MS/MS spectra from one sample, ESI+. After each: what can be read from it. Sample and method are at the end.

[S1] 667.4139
strong (>30%): 599.425
medium (5-30%): 151.110 171.136 199.163 200.170 227.199 [C14H27O2+] 255.226 325.189 337.268 479.370 491.377 600.434 [C37H60O6+•] 601.420 601.449 621.411 [C37H58NaO6+ loss of CH2O2] 622.416 665.477
weak (<5%): 107.064 142.097 155.139 161.133 255.255 280.229 284.272 291.235 353.226 365.087 371.237 371.273 413.266 437.360 457.385 507.361 623.418 664.407 664.465
Annotation: Tentative composition C38H60NaO8+. A better scan would help confirm this. tR 586 s.

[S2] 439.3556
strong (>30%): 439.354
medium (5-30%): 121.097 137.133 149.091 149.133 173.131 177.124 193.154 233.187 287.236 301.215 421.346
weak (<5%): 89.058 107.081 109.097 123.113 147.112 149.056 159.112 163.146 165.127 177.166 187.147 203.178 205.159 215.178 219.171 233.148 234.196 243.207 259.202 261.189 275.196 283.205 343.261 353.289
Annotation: Composition C30H47O2+; not identified further. tR 577 s.

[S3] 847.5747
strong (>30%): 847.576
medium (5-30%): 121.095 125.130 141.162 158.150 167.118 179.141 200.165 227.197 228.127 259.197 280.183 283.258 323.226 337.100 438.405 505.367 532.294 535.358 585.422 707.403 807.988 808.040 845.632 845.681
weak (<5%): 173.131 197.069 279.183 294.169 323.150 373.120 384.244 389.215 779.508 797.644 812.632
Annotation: By mass alone: 173.131 C13H17+, 167.118 C9H15N2O+. No formula scored well. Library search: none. tR 572 s.

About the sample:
Sample origin: Homo sapiens
Acquired on: maXis
Study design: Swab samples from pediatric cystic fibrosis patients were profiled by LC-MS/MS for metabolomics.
Method: maXis LC-MS/MS
Clinical group: pediatric cystic fibrosis
Title: Pediatric CF samples
